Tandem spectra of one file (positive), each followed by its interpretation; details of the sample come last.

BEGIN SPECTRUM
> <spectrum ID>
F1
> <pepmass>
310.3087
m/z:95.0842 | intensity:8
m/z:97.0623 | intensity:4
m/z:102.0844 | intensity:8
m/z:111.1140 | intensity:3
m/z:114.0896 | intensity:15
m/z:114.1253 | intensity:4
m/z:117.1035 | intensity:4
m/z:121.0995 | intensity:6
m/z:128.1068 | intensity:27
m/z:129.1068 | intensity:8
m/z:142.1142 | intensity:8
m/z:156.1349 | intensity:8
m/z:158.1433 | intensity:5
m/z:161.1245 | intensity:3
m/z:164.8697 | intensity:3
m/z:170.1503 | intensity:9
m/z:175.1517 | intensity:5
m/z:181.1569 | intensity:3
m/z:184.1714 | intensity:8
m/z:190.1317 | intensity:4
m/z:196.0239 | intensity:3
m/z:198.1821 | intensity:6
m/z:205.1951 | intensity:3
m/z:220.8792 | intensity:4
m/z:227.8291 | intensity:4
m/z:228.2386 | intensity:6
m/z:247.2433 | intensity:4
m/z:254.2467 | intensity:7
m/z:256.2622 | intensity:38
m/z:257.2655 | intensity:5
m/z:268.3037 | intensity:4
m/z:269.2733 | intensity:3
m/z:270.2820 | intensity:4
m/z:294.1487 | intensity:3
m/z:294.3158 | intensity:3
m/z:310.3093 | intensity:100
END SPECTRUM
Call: Tentative composition C20H40NO+. RT 8.2 min.

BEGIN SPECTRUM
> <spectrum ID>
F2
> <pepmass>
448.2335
m/z:97.0996 | intensity:6
m/z:109.1015 | intensity:4 | assignment:C8H13+
m/z:119.0855 | intensity:6 | assignment:C9H11+
m/z:121.0968 | intensity:6
m/z:149.0965 | intensity:5 | assignment:C10H13O+
m/z:155.1037 | intensity:5
m/z:167.9922 | intensity:100 | assignment:C7H6NS2+
m/z:168.9980 | intensity:8
m/z:169.9909 | intensity:13
m/z:181.0703 | intensity:4
m/z:189.1390 | intensity:5
m/z:221.2199 | intensity:3
m/z:229.0686 | intensity:5 | assignment:C14H13OS+
m/z:233.1530 | intensity:5 | assignment:C15H21O2+
m/z:245.2288 | intensity:14 | assignment:C15H33S+
m/z:245.2693 | intensity:5
m/z:279.1965 | intensity:5
m/z:279.9292 | intensity:4
m/z:283.2253 | intensity:4
m/z:299.1687 | intensity:3
m/z:318.2519 | intensity:6
m/z:320.0674 | intensity:4
m/z:320.1144 | intensity:6 | assignment:C17H22NOS2+
m/z:334.2677 | intensity:6
m/z:339.1056 | intensity:6
m/z:348.1190 | intensity:3
m/z:350.0992 | intensity:4
m/z:360.3158 | intensity:4
m/z:366.3224 | intensity:4
m/z:406.1378 | intensity:5
m/z:408.2816 | intensity:9
m/z:408.3247 | intensity:25
m/z:409.2867 | intensity:3
m/z:409.3266 | intensity:5
m/z:445.3655 | intensity:6
END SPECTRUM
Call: Likely formula C25H37NO2S2 ([M+H]+, ion C25H38NO2S2+). This scan alone may not settle the call. RT 8.3 min.
Possible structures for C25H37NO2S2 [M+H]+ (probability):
- CCCCCCC(O)CC=CCCCCCCCC(=O)Sc1nc2ccccc2s1 (in silico) 0.14
- something else 0.86

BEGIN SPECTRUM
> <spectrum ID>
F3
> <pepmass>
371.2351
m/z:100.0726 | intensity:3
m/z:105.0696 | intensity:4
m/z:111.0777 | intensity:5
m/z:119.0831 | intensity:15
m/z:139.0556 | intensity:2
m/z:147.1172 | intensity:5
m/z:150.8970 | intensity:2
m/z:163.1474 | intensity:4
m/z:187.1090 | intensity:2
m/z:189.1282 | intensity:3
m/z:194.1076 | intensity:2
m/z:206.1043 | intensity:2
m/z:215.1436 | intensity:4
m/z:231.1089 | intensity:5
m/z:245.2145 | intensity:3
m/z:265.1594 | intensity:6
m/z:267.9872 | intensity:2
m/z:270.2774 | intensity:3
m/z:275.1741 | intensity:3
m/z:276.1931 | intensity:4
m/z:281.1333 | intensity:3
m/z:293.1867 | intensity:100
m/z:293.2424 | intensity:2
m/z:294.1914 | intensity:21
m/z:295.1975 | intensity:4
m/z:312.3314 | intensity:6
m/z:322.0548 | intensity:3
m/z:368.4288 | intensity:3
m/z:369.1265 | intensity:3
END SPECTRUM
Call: Mass differences fit C6H6 to 293.1867. Low-mass fragments fit 147.1172 C11H15+. No confident formula. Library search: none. RT 8.4 min.

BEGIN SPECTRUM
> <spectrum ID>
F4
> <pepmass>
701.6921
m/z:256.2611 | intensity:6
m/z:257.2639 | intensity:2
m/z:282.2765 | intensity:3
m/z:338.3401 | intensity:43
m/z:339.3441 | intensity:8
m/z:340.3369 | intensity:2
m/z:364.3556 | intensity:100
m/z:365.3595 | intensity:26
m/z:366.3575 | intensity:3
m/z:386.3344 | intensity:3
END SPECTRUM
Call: Candidate ion formulas, none certain: C46H89N2O2+ 0.60. If C46H89N2O2+: peaks explained: 364.3556 C24H46NO+, 338.3401 C22H44NO+, 256.2611 C16H34NO+. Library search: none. RT 8.4 min.

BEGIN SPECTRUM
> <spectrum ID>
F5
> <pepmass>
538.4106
m/z:106.0159 | intensity:5
m/z:121.0609 | intensity:3
m/z:121.0994 | intensity:4
m/z:145.1054 | intensity:6
m/z:147.1198 | intensity:3
m/z:149.0963 | intensity:4
m/z:149.1228 | intensity:3
m/z:162.1307 | intensity:10
m/z:163.1095 | intensity:18
m/z:173.1059 | intensity:3
m/z:178.1231 | intensity:4
m/z:181.1208 | intensity:14 | assignment:C11H17O2+
m/z:185.1380 | intensity:3
m/z:190.1206 | intensity:33
m/z:191.1051 | intensity:5 | assignment:C12H15O2+
m/z:192.1062 | intensity:4
m/z:197.0784 | intensity:3
m/z:199.0954 | intensity:3
m/z:208.1311 | intensity:16
m/z:209.1186 | intensity:6 | assignment:C12H17O3+
m/z:223.0672 | intensity:3
m/z:224.1415 | intensity:3
m/z:226.1345 | intensity:3
m/z:236.1273 | intensity:100 | assignment:C13H18NO3+
m/z:237.1328 | intensity:25
m/z:238.1372 | intensity:4
m/z:254.1389 | intensity:15 | assignment:C13H20NO4+
m/z:255.1369 | intensity:4 | assignment:C17H19O2+
m/z:256.0643 | intensity:4
m/z:261.1476 | intensity:5 | assignment:C16H21O3+
m/z:284.2744 | intensity:4
m/z:301.1680 | intensity:3
m/z:370.2168 | intensity:3
m/z:410.7946 | intensity:3
m/z:522.7994 | intensity:4
m/z:535.3680 | intensity:5
END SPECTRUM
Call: Tentative composition C31H56NO6+. RT 8.4 min.

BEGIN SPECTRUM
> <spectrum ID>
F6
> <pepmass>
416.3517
m/z:95.0938 | intensity:6
m/z:100.1144 | intensity:7
m/z:107.0493 | intensity:19 | assignment:C7H7O+
m/z:108.0489 | intensity:5
m/z:112.1119 | intensity:7 | assignment:C7H14N+
m/z:119.0738 | intensity:6
m/z:162.1667 | intensity:4
m/z:177.0906 | intensity:4
m/z:183.1243 | intensity:6
m/z:207.1267 | intensity:4
m/z:210.2176 | intensity:10
m/z:221.2205 | intensity:5
m/z:221.9812 | intensity:4
m/z:228.1920 | intensity:4
m/z:228.2316 | intensity:100 | assignment:C14H30NO+
m/z:228.2860 | intensity:6
m/z:229.2317 | intensity:15
m/z:230.2350 | intensity:7
m/z:233.1634 | intensity:8
m/z:245.1393 | intensity:5
m/z:250.1670 | intensity:8
m/z:272.0446 | intensity:7
m/z:280.2983 | intensity:5 | assignment:C19H38N+
m/z:309.6739 | intensity:4
m/z:310.3081 | intensity:63 | assignment:C20H40NO+
m/z:311.2668 | intensity:4
m/z:311.3144 | intensity:21
m/z:312.3189 | intensity:4
m/z:323.2386 | intensity:6
m/z:334.2701 | intensity:5
m/z:356.2171 | intensity:6
m/z:359.2442 | intensity:6
m/z:371.2444 | intensity:4
m/z:372.2444 | intensity:4
m/z:414.3398 | intensity:4
m/z:416.3538 | intensity:6 | assignment:C27H46NO2+ (precursor)
END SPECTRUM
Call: Likely formula C27H45NO2 ([M+H]+, ion C27H46NO2+). RT 8.6 min.

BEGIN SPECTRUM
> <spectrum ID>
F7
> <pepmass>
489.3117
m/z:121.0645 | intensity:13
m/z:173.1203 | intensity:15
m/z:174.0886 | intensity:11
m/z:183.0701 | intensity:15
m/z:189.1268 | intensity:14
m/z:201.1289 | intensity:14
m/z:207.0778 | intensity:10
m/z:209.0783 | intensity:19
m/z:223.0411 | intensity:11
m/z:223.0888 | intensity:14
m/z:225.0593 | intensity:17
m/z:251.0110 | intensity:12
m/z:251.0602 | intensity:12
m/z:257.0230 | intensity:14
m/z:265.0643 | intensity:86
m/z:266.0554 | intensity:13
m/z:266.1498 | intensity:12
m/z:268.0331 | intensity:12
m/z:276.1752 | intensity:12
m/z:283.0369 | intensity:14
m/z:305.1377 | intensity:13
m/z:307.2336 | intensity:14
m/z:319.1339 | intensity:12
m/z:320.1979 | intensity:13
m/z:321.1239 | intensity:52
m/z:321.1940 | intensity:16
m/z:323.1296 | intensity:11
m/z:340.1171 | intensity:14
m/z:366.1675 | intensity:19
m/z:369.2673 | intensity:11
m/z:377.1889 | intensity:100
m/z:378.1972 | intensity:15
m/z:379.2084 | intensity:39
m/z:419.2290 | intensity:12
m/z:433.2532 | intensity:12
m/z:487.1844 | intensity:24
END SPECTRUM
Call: Composition C29H46O4P+; not identified further. This scan alone may not settle the call. RT 8.6 min.

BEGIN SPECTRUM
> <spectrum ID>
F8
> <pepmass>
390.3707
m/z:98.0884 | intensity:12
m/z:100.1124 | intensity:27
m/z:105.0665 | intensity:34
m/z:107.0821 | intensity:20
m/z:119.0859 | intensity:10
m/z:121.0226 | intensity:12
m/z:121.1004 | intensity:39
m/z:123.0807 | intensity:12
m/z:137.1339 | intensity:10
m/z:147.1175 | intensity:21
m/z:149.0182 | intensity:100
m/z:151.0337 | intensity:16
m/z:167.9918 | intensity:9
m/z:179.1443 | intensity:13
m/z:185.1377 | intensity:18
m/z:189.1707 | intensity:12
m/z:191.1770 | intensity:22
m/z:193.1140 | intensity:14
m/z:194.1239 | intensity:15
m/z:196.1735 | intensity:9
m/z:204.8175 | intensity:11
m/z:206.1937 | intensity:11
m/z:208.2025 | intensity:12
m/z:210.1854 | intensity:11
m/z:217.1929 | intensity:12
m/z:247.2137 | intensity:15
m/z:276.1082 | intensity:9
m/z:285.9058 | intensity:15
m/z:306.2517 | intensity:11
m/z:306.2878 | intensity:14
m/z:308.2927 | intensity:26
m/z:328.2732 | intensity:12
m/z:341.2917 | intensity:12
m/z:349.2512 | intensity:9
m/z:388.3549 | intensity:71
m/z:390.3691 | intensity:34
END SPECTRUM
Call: Low-mass fragments fit 147.1175 C11H15+, 119.0859 C9H11+, 100.1124 C6H14N+. No confident formula. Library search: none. RT 8.6 min.

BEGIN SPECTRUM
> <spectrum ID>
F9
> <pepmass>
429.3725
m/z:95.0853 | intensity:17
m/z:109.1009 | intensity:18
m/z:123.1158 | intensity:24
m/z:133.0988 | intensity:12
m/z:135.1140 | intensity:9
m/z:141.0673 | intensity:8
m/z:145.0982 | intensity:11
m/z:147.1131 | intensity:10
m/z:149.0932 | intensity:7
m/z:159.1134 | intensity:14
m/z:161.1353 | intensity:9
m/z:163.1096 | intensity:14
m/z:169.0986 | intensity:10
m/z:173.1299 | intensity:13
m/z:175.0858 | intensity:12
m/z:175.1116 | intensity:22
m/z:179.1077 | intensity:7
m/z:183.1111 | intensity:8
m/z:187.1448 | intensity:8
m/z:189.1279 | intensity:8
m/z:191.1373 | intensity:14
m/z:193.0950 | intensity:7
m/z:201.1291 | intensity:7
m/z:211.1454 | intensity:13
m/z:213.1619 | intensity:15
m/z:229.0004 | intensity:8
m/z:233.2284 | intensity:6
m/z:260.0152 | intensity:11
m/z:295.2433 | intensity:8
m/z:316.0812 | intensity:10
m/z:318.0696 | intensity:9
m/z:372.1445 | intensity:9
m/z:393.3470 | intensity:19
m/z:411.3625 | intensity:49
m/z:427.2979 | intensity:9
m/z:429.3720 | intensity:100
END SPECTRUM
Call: Composition C29H49O2+; not identified further. RT 8.6 min.

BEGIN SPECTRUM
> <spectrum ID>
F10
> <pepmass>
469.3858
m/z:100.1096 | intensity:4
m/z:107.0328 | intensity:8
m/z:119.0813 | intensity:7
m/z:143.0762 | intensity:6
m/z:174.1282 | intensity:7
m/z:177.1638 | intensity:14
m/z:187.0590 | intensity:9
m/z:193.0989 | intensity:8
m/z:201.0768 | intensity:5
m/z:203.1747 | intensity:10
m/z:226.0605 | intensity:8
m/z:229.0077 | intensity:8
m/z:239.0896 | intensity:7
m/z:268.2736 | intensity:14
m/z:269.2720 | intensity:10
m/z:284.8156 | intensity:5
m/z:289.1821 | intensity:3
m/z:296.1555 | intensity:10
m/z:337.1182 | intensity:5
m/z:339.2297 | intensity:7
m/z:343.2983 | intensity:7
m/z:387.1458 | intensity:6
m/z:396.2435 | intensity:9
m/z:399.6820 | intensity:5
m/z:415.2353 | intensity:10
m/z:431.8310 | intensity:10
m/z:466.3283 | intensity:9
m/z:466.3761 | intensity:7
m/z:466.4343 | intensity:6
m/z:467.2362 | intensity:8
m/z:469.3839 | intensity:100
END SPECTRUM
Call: Low-mass fragments fit 174.1282 C12H16N+, 107.0328 C3H7O4+. No confident formula. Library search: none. RT 8.7 min.

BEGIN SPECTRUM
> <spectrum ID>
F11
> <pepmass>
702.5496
m/z:96.0411 | intensity:10
m/z:101.0191 | intensity:6
m/z:111.1188 | intensity:7
m/z:126.0537 | intensity:73 | assignment:C6H8NO2+
m/z:128.0604 | intensity:8
m/z:144.0649 | intensity:85 | assignment:C6H10NO3+
m/z:146.0721 | intensity:10
m/z:162.0722 | intensity:5
m/z:193.0856 | intensity:10 | assignment:C11H13O3+
m/z:221.0823 | intensity:10 | assignment:C12H13O4+
m/z:223.0402 | intensity:5
m/z:256.2639 | intensity:8 | assignment:C16H34NO+
m/z:267.0922 | intensity:6
m/z:284.2937 | intensity:24 | assignment:C18H38NO+
m/z:299.2673 | intensity:6
m/z:308.2581 | intensity:92 | assignment:C19H34NO2+
m/z:309.2612 | intensity:41
m/z:320.2605 | intensity:16 | assignment:C20H34NO2+
m/z:321.2551 | intensity:9 | assignment:C24H33+
m/z:338.3400 | intensity:28 | assignment:C22H44NO+
m/z:340.3630 | intensity:13
m/z:341.3734 | intensity:5
m/z:366.3722 | intensity:49 | assignment:C24H48NO+
m/z:367.3773 | intensity:20
m/z:368.2802 | intensity:34 | assignment:C21H38NO4+
m/z:368.3683 | intensity:7
m/z:369.2832 | intensity:15
m/z:386.2885 | intensity:100 | assignment:C21H40NO5+
m/z:387.2861 | intensity:15
m/z:388.2930 | intensity:10
m/z:453.2187 | intensity:12
m/z:579.3522 | intensity:11
m/z:579.3863 | intensity:8
m/z:580.3702 | intensity:5
m/z:698.9431 | intensity:5
m/z:699.4692 | intensity:6
END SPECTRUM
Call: Tentative composition C39H76NO9+. RT 8.8 min.

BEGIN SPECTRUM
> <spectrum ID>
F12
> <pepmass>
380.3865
m/z:102.0896 | intensity:3
m/z:109.1043 | intensity:3
m/z:114.1216 | intensity:3
m/z:121.0994 | intensity:3
m/z:123.0137 | intensity:3
m/z:125.0974 | intensity:3
m/z:125.1336 | intensity:6 | assignment:C9H17+
m/z:128.1052 | intensity:3
m/z:130.1138 | intensity:3
m/z:163.1684 | intensity:3
m/z:165.9752 | intensity:7
m/z:166.9816 | intensity:9
m/z:170.1543 | intensity:3
m/z:171.1150 | intensity:4
m/z:197.1375 | intensity:3
m/z:199.0932 | intensity:3
m/z:199.9631 | intensity:44
m/z:200.2054 | intensity:4
m/z:200.9712 | intensity:15
m/z:201.0797 | intensity:3
m/z:213.1647 | intensity:2
m/z:213.9883 | intensity:3
m/z:226.2147 | intensity:2
m/z:254.1776 | intensity:3
m/z:266.2701 | intensity:3
m/z:277.1301 | intensity:3
m/z:278.2837 | intensity:5 | assignment:C19H36N+
m/z:279.2824 | intensity:3
m/z:284.2934 | intensity:8 | assignment:C18H38NO+ (loss of C7H12)
m/z:285.3013 | intensity:5
m/z:296.2977 | intensity:4
m/z:298.3093 | intensity:100 | assignment:C19H40NO+ (loss of C6H10)
m/z:299.3134 | intensity:21
m/z:300.3149 | intensity:4
m/z:378.3720 | intensity:12
m/z:380.3868 | intensity:34 | assignment:C25H50NO+ (precursor)
END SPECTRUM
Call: Likely formula C25H49NO ([M+H]+, ion C25H50NO+). RT 9.0 min.
Possible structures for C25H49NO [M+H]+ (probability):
- CCCCCCCCCCCCCCCCCCC(=O)NC1CCCCC1 (in silico) 0.13
- CCCCCCCCCCCCCCCCCC(=O)N(C)C1CCCCC1 (in silico) 0.06
- something else 0.81

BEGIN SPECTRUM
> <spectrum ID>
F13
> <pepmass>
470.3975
m/z:98.0645 | intensity:4
m/z:98.1041 | intensity:4
m/z:100.0750 | intensity:5 | assignment:C5H10NO+
m/z:107.0486 | intensity:15 | assignment:C7H7O+
m/z:112.1128 | intensity:7 | assignment:C7H14N+
m/z:114.0867 | intensity:3
m/z:121.0989 | intensity:7
m/z:128.1051 | intensity:4
m/z:134.0643 | intensity:3
m/z:142.1551 | intensity:3
m/z:149.1313 | intensity:5 | assignment:C11H17+
m/z:156.1354 | intensity:7
m/z:161.0363 | intensity:3
m/z:181.1726 | intensity:3
m/z:184.1585 | intensity:3
m/z:187.1432 | intensity:4
m/z:190.1257 | intensity:3
m/z:198.1871 | intensity:3
m/z:206.1582 | intensity:5
m/z:223.2404 | intensity:4
m/z:226.2231 | intensity:4
m/z:240.2251 | intensity:3
m/z:247.2424 | intensity:7 | assignment:C18H31+
m/z:261.1636 | intensity:3
m/z:265.2500 | intensity:6
m/z:266.2490 | intensity:7 | assignment:C17H32NO+
m/z:282.2798 | intensity:13 | assignment:C18H36NO+
m/z:283.2930 | intensity:4
m/z:354.2368 | intensity:3
m/z:364.3576 | intensity:100 | assignment:C24H46NO+
m/z:365.3588 | intensity:37
m/z:366.3658 | intensity:5
m/z:388.3119 | intensity:8
m/z:389.3297 | intensity:5
m/z:436.3673 | intensity:3
m/z:470.3984 | intensity:16 | assignment:C31H52NO2+ (precursor)
END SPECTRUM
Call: Tentative composition C31H52NO2+. This ion alone may not settle the call. RT 9.1 min.

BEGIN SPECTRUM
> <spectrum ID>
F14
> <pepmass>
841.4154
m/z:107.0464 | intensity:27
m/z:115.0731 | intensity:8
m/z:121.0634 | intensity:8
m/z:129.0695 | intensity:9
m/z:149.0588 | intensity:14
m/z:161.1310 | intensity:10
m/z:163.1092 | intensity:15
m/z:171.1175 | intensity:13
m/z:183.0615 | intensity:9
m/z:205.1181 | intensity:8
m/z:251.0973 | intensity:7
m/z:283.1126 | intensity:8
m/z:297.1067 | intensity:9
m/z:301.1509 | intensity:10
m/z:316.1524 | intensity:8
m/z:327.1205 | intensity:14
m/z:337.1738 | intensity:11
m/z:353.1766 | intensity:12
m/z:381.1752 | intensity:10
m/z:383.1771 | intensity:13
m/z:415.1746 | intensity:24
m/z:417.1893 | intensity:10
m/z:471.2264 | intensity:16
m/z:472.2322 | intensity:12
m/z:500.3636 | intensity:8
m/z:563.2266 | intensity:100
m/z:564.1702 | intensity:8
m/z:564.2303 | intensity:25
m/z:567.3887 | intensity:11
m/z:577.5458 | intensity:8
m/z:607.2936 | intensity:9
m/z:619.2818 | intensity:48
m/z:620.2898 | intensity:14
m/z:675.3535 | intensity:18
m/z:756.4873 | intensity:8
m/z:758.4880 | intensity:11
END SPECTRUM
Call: Low-mass fragments fit 171.1175 C13H15+, 129.0695 C10H9+. No confident formula. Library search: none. RT 9.2 min.

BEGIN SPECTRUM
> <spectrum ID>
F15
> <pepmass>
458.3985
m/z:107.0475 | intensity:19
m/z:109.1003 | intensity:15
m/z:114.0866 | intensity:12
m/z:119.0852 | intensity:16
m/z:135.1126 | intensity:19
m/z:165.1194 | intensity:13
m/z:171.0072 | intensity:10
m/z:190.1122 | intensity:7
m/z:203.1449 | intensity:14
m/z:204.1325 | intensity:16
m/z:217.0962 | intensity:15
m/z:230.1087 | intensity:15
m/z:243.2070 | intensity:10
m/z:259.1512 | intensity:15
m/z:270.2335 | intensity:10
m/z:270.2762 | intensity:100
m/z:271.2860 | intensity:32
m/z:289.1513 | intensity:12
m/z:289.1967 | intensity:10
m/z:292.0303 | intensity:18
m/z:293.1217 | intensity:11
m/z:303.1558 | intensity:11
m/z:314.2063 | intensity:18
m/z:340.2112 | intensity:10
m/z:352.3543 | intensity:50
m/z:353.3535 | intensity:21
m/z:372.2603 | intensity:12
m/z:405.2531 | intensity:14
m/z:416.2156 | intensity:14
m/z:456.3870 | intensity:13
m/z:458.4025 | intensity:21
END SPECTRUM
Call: Tentative composition C30H52NO2+. Much of the strong signal is not assigned to this ion. RT 9.2 min.

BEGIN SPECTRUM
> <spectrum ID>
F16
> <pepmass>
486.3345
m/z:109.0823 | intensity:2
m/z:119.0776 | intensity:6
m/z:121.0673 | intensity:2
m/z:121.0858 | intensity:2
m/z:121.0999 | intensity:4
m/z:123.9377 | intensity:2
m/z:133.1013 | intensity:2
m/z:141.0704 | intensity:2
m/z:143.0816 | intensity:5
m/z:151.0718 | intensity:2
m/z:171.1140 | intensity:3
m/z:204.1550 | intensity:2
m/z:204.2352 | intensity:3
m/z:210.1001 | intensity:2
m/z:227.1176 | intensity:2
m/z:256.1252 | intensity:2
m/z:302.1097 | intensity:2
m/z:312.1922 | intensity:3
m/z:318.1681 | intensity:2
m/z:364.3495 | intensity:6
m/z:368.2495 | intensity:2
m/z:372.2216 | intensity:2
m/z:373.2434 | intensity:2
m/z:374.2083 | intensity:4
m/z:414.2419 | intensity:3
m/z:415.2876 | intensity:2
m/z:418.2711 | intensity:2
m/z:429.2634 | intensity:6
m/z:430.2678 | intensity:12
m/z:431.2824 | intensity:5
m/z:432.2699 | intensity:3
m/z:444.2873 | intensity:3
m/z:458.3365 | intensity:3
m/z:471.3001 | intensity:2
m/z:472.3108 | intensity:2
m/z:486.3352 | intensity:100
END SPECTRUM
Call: Mass differences fit C3H6 to 444.2873, C5H8 to 418.2711. Low-mass fragments fit 141.0704 C11H9+, 133.1013 C10H13+, 121.0858 C5H13O3+. No confident formula. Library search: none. RT 9.2 min.

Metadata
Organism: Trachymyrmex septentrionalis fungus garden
Acquired on: maXis
Material: fungus garden
Latitude and longitude as deposited: 34.58 N, 78.45 W
Method: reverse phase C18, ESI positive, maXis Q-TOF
Extract: dichloromethane-methanol 2:1
Dataset: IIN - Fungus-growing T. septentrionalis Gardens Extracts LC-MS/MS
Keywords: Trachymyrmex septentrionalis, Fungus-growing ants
